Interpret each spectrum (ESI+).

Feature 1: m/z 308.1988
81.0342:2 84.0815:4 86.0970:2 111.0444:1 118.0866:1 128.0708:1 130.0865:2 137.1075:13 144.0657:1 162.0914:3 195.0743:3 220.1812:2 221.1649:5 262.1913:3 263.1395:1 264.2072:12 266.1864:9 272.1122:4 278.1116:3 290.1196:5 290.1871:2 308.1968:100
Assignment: Likely formula C16H25N3O3 ([M+H]+, ion C16H26N3O3+). Class: Carboxylic acids and derivatives. Retention 18 s.
Fragment ions: 81.0342 C5H5O+; 84.0815 C5H10N+; 86.0970 C5H12N+; 111.0444 C6H7O2+ loss of C10H19N3O; 118.0866 C5H12NO2+ loss of C11H14N2O; 128.0708 C6H10NO2+ loss of C10H16N2O; 130.0865 C6H12NO2+ loss of C10H14N2O; 137.1075 C8H13N2+ loss of C8H13NO3; 144.0657 C6H10NO3+ loss of C10H16N2; 162.0914 C10H12NO+ loss of C6H14N2O2; 220.1812 C13H22N3+ loss of C3H4O3; 221.1649 C13H21N2O+ loss of C3H5NO2; 262.1913 C15H24N3O+ loss of CH2O2; 263.1395 C14H19N2O3+ loss of C2H7N; 264.2072 C15H26N3O+ loss of CO2; 266.1864 C14H24N3O2+ loss of C2H2O; 290.1871 C16H24N3O2+ loss of H2O; 308.1968 precursor
Chance of each structure for C16H25N3O3 [M+H]+: CC(=O)NC(CCCCNCCCc1cccnc1)C(=O)O (in silico) (15%); CC(=O)NC(CCCCN=c1cc(C)n(C)c(C)c1)C(=O)O (in silico) (3%); none of these (82%)

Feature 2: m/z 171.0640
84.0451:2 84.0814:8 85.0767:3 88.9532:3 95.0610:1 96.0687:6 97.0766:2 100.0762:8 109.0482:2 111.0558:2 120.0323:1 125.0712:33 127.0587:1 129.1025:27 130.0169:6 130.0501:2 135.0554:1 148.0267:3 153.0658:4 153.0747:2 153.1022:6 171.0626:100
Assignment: Fragments with one fitting formula: 130.0501 C5H8NO3+, 125.0712 C6H9N2O+, 111.0558 C5H7N2O+, 97.0766 C5H9N2+. Retention 18 s.

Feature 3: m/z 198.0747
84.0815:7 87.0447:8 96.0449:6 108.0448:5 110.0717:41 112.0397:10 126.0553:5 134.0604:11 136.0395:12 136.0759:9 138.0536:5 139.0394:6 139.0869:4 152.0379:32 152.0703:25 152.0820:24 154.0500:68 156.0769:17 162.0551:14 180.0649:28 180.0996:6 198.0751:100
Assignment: Ion formula probably C7H13NNaO4+. This ion alone may not settle the call. Retention 18 s.

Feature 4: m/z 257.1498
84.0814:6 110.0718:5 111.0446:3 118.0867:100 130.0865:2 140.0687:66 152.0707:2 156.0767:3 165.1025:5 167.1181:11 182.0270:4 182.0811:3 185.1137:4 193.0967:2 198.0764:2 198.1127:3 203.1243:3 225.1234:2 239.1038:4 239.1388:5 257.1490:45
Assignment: Ion formula probably C12H21N2O4+. This spectrum alone may not be enough to confirm it. Retention 18 s.
Fragment ions: 84.0814 C5H10N+ loss of C7H11NO4; 118.0867 C5H12NO2+ loss of C7H9NO2; 165.1025 C9H13N2O+ loss of C3H8O3; 167.1181 C9H15N2O+ loss of C3H6O3; 239.1388 C12H19N2O3+ loss of H2O; 257.1490 precursor

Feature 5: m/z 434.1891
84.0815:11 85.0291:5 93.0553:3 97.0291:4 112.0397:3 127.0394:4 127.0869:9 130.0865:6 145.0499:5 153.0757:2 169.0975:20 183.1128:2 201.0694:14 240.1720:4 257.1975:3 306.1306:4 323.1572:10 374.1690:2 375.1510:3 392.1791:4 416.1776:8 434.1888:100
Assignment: Precursor loses H2O to 416.1776, C2H2O to 392.1791, C2H4O2 to 374.1690. Fragments with one fitting formula: 130.0865 C6H12NO2+, 127.0869 C6H11N2O+, 127.0394 C6H7O3+, 112.0397 C5H6NO2+, 97.0291 C5H5O2+, 93.0553 C3H9O3+, 85.0291 C4H5O2+, 84.0815 C5H10N+. Often a marker: 84.0815 (lysine or pipecolate immonium); isomers are possible. Tentative formulas, best first: C22H26F2N3O4+ (93% of fragment height). Retention 20 s.

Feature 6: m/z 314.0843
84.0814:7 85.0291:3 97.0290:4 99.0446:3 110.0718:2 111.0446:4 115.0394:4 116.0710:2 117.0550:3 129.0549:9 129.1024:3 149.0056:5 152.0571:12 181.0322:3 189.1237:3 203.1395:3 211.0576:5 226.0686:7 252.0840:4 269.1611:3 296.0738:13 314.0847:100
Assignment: Ion formula probably C11H17NNaO8+. This ion alone may not settle the call. Retention 21 s.
Fragment ions: 84.0814 C5H10N+; 85.0291 C4H5O2+; 97.0290 C5H5O2+; 99.0446 C5H7O2+; 111.0446 C6H7O2+; 115.0394 C5H7O3+ loss of C6H10NNaO5; 116.0710 C5H10NO2+ loss of C6H7NaO6; 117.0550 C5H9O3+ loss of C6H8NNaO5; 129.0549 C6H9O3+ loss of C5H8NNaO5; 149.0056 C2H6NaO6+ loss of C9H11NO2; 211.0576 C8H12NaO5+ loss of C3H5NO3; 226.0686 C8H13NNaO5+ loss of C3H4O3; 252.0840 C10H15NNaO5+ loss of CH2O3; 296.0738 C11H15NNaO7+ loss of H2O; 314.0847 precursor

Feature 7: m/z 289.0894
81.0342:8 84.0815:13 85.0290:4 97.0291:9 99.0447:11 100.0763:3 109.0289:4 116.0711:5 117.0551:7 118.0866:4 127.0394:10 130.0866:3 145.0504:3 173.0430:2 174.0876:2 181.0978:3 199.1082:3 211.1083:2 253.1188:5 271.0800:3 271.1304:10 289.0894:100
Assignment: Precursor loses H2O to 271.0800. Fragments with one fitting formula: 174.0876 C6H12N3O3+, 130.0866 C6H12NO2+, 127.0394 C6H7O3+, 118.0866 C5H12NO2+, 117.0551 C5H9O3+, 116.0711 C5H10NO2+, 109.0289 C6H5O2+, 100.0763 C5H10NO+, 99.0447 C5H7O2+, 97.0291 C5H5O2+, 85.0290 C4H5O2+, 84.0815 C5H10N+, 81.0342 C5H5O+. Often a marker: 84.0815 (lysine or pipecolate immonium); isomers are possible. Retention 22 s.

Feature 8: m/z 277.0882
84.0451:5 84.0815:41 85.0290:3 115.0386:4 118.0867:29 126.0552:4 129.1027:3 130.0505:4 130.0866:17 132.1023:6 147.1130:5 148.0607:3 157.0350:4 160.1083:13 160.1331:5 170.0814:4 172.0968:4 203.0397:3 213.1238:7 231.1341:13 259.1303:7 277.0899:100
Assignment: Fragments with one fitting formula: 115.0386 C5H7O3+, 85.0290 C4H5O2+. Retention 22 s.

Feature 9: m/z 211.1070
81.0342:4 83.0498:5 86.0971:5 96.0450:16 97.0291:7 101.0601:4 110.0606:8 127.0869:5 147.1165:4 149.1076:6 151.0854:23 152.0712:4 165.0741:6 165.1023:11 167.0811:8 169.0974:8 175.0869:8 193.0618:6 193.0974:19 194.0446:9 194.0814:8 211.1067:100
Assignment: Precursor loses H2O to 193.0974, C2H2O to 169.0974, CH2O2 to 165.1023, C2H4O2 to 151.0854. Fragments with one fitting formula: 152.0712 C8H10NO2+, 149.1076 C9H13N2+, 127.0869 C6H11N2O+, 110.0606 C6H8NO+, 101.0601 C5H9O2+, 97.0291 C5H5O2+, 96.0450 C5H6NO+, 86.0971 C5H12N+, 83.0498 C5H7O+, 81.0342 C5H5O+. Often a marker: 86.0971 (leucine or isoleucine immonium); isomers are possible. Retention 22 s.

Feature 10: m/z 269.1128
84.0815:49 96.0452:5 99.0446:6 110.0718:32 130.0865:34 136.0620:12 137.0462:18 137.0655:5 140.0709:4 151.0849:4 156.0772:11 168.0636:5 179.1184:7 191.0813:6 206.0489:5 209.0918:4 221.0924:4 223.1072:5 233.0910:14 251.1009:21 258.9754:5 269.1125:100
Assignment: Precursor loses 2 H2O to 233.0910, CH2O2 to 223.1072. Fragments with one fitting formula: 140.0709 C7H10NO2+, 137.0462 C5H5N4O+, 130.0865 C6H12NO2+, 99.0446 C5H7O2+, 96.0452 C5H6NO+, 84.0815 C5H10N+. Often a marker: 84.0815 (lysine or pipecolate immonium); isomers are possible. Retention 23 s.

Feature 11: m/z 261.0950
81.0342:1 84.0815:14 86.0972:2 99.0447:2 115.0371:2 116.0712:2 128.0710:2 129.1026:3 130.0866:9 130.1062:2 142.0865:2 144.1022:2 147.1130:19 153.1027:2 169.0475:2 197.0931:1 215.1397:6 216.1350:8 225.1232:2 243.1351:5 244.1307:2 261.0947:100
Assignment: Precursor loses C6H10O4 to 115.0371. Fragments with one fitting formula: 153.1027 C8H13N2O+, 142.0865 C7H12NO2+, 130.0866 C6H12NO2+, 129.1026 C6H13N2O+, 128.0710 C6H10NO2+, 116.0712 C5H10NO2+, 99.0447 C5H7O2+, 86.0972 C5H12N+, 84.0815 C5H10N+, 81.0342 C5H5O+. Often a marker: 84.0815 (lysine or pipecolate immonium); isomers are possible. Retention 23 s.

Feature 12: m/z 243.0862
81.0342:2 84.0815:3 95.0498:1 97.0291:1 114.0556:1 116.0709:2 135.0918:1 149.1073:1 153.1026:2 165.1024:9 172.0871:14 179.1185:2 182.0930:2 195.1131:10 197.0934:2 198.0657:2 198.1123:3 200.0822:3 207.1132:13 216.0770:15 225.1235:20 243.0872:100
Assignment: Fragments with one fitting formula: 172.0871 C10H10N3+, 135.0918 C8H11N2+, 114.0556 C5H8NO2+, 97.0291 C5H5O2+, 95.0498 C6H7O+, 84.0815 C5H10N+, 81.0342 C5H5O+. Often a marker: 84.0815 (lysine or pipecolate immonium); isomers are possible. Retention 23 s.

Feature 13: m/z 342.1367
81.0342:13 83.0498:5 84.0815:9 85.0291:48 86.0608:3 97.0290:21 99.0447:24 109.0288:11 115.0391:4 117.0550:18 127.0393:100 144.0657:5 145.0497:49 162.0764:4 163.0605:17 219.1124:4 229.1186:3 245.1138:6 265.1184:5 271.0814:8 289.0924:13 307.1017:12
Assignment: Tentative formulas, best first: C16H24NO5S+ (83% of fragment height). If right, neutral C16H23NO5S, [M+H]+. Assuming C16H24NO5S+: fragments: 307.1017 C16H19O4S+, 163.0605 C6H11O5+, 162.0764 C6H12NO4+, 145.0497 C6H9O4+, 144.0657 C6H10NO3+, 127.0393 C6H7O3+, 117.0550 C5H9O3+, 109.0288 C6H5O2+, 99.0447 C5H7O2+, 97.0290 C5H5O2+, 85.0291 C4H5O2+, 84.0815 C5H10N+, 83.0498 C5H7O+, 81.0342 C5H5O+. Retention 24 s.

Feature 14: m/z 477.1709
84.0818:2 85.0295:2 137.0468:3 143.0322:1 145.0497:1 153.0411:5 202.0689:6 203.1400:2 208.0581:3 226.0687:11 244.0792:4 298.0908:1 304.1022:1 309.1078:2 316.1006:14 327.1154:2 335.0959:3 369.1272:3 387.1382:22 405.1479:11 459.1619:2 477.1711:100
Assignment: [M+Na]+ of C17H30N2O12; best candidate, uncertain: (G)(NAM)-None, CC(=O)NC1C(O)OC(CO)C(OC2OC(CO)C(O)C(O)C2N)C1OC(C)C(=O)O. Class: Organooxygen compounds. Retention 25 s.
Fragment ions: 84.0818 C5H10N+; 85.0295 C4H5O2+; 137.0468 C7H7NO2+•; 143.0322 C4H8NaO4+; 145.0497 C6H9O4+; 202.0689 C6H13NNaO5+; 203.1400 C9H19N2O3+; 208.0581 C8H11NNaO4+; 226.0687 C8H13NNaO5+; 244.0792 C8H15NNaO6+; 298.0908 C11H17NNaO7+ loss of C6H13NO5; 316.1006 C11H19NNaO8+ loss of C6H11NO4; 335.0959 C11H20NaO10+ loss of C6H10N2O2; 369.1272 C14H22N2NaO8+ loss of C3H8O4; 387.1382 C14H24N2NaO9+ loss of C3H6O3; 405.1479 C14H26N2NaO10+ loss of C3H4O2; 459.1619 C17H28N2NaO11+ loss of H2O; 477.1711 precursor
Chance of each structure for C17H30N2O12 [M+Na]+: (G)(NAM)-None, CC(=O)NC1C(O)OC(CO)C(OC2OC(CO)C(O)C(O)C2N)C1OC(C)C(=O)O (57%); (NAG)(MUR)-None, CC(=O)NC1C(OC2C(CO)OC(O)C(N)C2OC(C)C(=O)O)OC(CO)C(O)C1O (6%); CC(=O)NC(C=O)C(OC(=O)C(C)OC1C(N)C(O)OC(CO)C1O)C(O)C(O)CO (3%); none of these (34%)

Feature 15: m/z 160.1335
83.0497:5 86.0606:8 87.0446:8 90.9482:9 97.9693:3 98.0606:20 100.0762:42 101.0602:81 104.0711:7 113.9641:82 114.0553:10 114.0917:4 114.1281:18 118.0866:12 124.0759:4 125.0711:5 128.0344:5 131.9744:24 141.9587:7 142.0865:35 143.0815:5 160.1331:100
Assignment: Composition C8H18NO2+; not identified further. Retention 25 s.
Fragment ions: 83.0497 C5H7O+ loss of C3H11NO; 86.0606 C4H8NO+ loss of C4H10O; 87.0446 C4H7O2+ loss of C4H11N; 98.0606 C5H8NO+ loss of C3H10O; 100.0762 C5H10NO+ loss of C3H8O; 101.0602 C5H9O2+ loss of C3H9N; 104.0711 C4H10NO2+ loss of C4H8; 114.0917 C6H12NO+ loss of C2H6O; 114.1281 C7H16N+ loss of CH2O2; 118.0866 C5H12NO2+ loss of C3H6; 160.1331 precursor

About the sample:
Source: Mus musculus
Instrument: Q Exactive
Preparation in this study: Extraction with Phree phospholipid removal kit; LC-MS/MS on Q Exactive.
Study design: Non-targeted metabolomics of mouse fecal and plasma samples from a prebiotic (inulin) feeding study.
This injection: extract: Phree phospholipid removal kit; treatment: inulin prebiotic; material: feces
Data set: Plasma and Fecal Samples
Repository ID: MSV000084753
